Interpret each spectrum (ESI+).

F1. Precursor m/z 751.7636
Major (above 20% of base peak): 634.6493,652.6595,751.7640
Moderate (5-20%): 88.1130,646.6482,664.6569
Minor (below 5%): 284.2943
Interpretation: Low-mass fragments fit 88.1130 C5H14N+. Formula candidates: C48H99N2O3+, score 0.44. tR 9.0 min.

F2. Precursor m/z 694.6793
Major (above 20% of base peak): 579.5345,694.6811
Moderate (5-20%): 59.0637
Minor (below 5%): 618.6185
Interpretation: Reads as inorganic or metal-containing ion. tR 8.6 min.

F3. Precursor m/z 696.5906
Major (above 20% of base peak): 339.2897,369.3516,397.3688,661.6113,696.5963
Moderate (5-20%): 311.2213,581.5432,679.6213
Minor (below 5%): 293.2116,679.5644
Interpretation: Likely formula C45H74O4 ([M+NH4]+, ion C45H78NO4+). Class: Steroids and steroid derivatives. tR 9.2 min.
Assigned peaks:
696.5963: precursor
679.5644: C45H75O4+ loss of NH3
397.3688: C25H49O3+
369.3516: C27H45+
339.2897: C21H39O3+
311.2213: C18H31O4+
293.2116: C18H29O3+

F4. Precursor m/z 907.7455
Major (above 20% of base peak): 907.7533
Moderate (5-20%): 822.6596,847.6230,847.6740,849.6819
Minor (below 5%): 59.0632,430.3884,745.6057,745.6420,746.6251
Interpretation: Ion formula probably C57H99N2O6+. This ion alone may not settle the call. tR 9.7 min.
Assigned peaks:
907.7533: precursor
849.6819: C54H91NO6+•
847.6740: C54H89NO6+•
822.6596: C52H88NO6+ loss of C5H11N
746.6251: C50H82O4+•
745.6420: C46H85N2O5+ loss of C11H14O
745.6057: C45H81N2O6+ loss of C12H18
430.3884: C25H52NO4+

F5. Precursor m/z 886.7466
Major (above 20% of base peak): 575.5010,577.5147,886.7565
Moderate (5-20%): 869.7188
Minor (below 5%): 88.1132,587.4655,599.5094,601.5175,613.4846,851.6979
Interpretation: Ion formula C55H100NO7+; adduct and structure open. tR 9.7 min.

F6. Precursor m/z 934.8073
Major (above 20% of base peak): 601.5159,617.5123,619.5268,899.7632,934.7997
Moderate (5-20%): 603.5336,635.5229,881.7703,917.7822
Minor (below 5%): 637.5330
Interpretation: Neutral losses: NH3 to 917.7822. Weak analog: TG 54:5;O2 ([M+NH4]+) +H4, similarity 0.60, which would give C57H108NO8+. tR 8.9 min.

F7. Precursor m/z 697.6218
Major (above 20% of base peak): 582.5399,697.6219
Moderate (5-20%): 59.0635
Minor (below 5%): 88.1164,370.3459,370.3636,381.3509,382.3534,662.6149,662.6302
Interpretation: Reads as inorganic or metal-containing ion. This scan alone may not settle the call. tR 9.4 min.

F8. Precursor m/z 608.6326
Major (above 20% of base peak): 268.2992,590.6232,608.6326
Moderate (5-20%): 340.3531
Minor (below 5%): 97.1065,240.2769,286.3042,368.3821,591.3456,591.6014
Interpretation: Ion formula probably C40H82NO2+. This scan alone may not settle the call. tR 8.9 min.
Assigned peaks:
608.6326: precursor
590.6232: C40H80NO+ loss of H2O
268.2992: C18H38N+

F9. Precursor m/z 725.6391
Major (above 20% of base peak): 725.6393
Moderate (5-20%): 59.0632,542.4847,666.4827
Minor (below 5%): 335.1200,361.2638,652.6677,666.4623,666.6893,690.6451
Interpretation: Ion formula C43H85N2O6+; adduct and structure open. This ion alone may not settle the call. tR 9.1 min.

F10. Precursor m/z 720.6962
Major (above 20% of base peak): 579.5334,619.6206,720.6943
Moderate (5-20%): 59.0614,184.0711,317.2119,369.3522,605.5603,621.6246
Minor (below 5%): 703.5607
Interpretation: Low-mass fragments fit 59.0614 C2H7N2+. Formula candidates: C45H90N3O3+, score 0.39. tR 8.6 min.

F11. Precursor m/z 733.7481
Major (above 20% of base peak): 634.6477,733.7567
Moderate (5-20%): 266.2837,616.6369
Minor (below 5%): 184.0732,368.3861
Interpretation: Formula candidates: C48H97N2O2+, score 0.12. tR 8.9 min.

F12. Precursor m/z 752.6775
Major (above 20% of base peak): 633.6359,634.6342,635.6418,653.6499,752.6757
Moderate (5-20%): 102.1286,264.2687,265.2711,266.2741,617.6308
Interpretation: Ion formula probably C46H90NO6+. This scan alone may not settle the call. tR 8.9 min.

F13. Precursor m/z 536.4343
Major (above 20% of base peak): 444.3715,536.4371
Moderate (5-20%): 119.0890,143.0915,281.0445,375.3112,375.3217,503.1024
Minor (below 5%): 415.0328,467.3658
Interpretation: No annotation. tR 9.6 min.

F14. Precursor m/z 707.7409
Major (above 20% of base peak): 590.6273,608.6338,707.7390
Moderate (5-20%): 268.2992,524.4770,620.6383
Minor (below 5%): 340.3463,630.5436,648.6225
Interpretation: Formula candidates: C46H95N2O2+, score 0.19. tR 8.8 min.

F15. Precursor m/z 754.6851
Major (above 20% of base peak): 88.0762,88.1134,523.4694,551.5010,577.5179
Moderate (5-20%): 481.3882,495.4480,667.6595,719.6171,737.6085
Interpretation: Ion formula probably C46H92NO6+. This scan alone may not settle the call. tR 9.1 min.

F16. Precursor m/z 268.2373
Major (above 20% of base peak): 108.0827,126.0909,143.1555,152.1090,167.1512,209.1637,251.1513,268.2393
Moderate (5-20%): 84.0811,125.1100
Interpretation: Neutral losses: C3H9N to 209.1637. Low-mass fragments fit 143.1555 C8H19N2+, 84.0811 C5H10N+. tR 8.7 min.

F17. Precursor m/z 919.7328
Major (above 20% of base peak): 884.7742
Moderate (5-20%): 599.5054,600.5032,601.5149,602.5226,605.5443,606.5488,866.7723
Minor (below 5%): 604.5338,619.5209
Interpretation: Ion formula C57H100NaO7+; adduct and structure open. This ion alone may not settle the call. tR 9.5 min.

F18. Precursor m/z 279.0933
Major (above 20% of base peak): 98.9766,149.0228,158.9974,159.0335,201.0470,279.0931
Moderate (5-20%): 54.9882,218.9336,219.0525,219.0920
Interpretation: Ion formula C18H16OP+; adduct and structure open. Much of the strong signal is not assigned to this ion. tR 8.8 min.

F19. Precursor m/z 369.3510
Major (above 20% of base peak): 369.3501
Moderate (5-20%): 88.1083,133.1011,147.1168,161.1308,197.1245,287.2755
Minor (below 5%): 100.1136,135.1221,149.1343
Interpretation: Ion formula C27H45+; adduct and structure open. tR 8.7 min.

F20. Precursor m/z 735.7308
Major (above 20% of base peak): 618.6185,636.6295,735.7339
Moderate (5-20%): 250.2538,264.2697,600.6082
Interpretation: Tentatively the lipid Cer 47:2;O2 (C47H91NO3, [M+NH4]+). tR 8.7 min.
Assigned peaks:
735.7339: precursor
636.6295: C41H82NO3+ loss of C6H13N
618.6185: C41H80NO2+ loss of C6H15NO
264.2697: C18H34N+
250.2538: C17H32N+

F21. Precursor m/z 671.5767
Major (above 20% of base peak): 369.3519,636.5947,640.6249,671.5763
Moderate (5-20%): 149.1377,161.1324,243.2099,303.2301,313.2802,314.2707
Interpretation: Tentatively the lipid CE 20:5 (C47H74O2, [M+H]+). This scan alone may not settle the call. tR 9.2 min.
Assigned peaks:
671.5763: precursor
369.3519: C27H45+
243.2099: C18H27+
161.1324: C12H17+

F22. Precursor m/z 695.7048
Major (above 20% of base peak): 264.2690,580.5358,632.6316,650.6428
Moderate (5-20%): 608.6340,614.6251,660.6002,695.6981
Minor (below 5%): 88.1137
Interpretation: Ion formula probably C44H91N2O3+. tR 8.9 min.
Assigned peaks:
695.6981: precursor
650.6428: C42H84NO3+ loss of C2H7N
632.6316: C42H82NO2+ loss of C2H9NO
614.6251: C42H80NO+ loss of C2H11NO2
608.6340: C40H82NO2+ loss of C4H9NO
264.2690: C18H34N+

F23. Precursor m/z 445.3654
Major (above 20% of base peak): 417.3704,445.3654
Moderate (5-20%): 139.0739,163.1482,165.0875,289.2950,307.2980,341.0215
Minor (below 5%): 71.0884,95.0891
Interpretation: Ion formula probably C29H49O3+. This scan alone may not settle the call. tR 8.7 min.

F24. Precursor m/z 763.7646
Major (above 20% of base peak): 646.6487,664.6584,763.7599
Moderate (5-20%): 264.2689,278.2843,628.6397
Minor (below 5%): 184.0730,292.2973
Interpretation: Likely formula C49H95NO3 ([M+NH4]+, ion C49H99N2O3+). tR 9.0 min.
Assigned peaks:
763.7599: precursor
664.6584: C43H86NO3+ loss of C6H13N
646.6487: C43H84NO2+ loss of C6H15NO
278.2843: C19H36N+
264.2689: C18H34N+

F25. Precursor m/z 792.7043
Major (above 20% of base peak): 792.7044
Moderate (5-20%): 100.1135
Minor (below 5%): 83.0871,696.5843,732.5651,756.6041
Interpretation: Ion formula probably C49H94NO6+. This scan alone may not settle the call. tR 9.2 min.

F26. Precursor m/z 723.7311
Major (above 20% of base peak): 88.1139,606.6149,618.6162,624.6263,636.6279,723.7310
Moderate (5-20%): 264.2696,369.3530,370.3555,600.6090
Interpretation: Formula candidates: C46H95N2O3+, score 0.22. tR 8.6 min.

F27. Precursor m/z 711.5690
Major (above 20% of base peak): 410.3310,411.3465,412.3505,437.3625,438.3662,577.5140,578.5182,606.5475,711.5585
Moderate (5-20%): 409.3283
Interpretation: Ion formula probably C47H76NaO3+. This ion alone may not settle the call. tR 9.2 min.

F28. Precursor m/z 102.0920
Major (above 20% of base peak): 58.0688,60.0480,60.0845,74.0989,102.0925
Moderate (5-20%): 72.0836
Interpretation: Ion formula probably C5H12NO+. tR 8.7 min.

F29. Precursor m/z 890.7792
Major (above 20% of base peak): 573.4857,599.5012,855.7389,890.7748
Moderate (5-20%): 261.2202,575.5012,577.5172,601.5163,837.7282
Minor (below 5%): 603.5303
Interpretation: Ion formula C55H104NO7+; adduct and structure open. tR 9.2 min.

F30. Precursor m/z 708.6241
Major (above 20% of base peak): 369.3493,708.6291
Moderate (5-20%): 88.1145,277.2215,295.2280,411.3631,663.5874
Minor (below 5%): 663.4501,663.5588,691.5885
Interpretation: Likely formula C47H78O3 ([M+NH4]+, ion C47H82NO3+). tR 9.4 min.

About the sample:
Organism: Homo sapiens
Method: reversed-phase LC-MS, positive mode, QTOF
Material: plasma
Treatment: rest
Clinical group: healthy control
Dataset: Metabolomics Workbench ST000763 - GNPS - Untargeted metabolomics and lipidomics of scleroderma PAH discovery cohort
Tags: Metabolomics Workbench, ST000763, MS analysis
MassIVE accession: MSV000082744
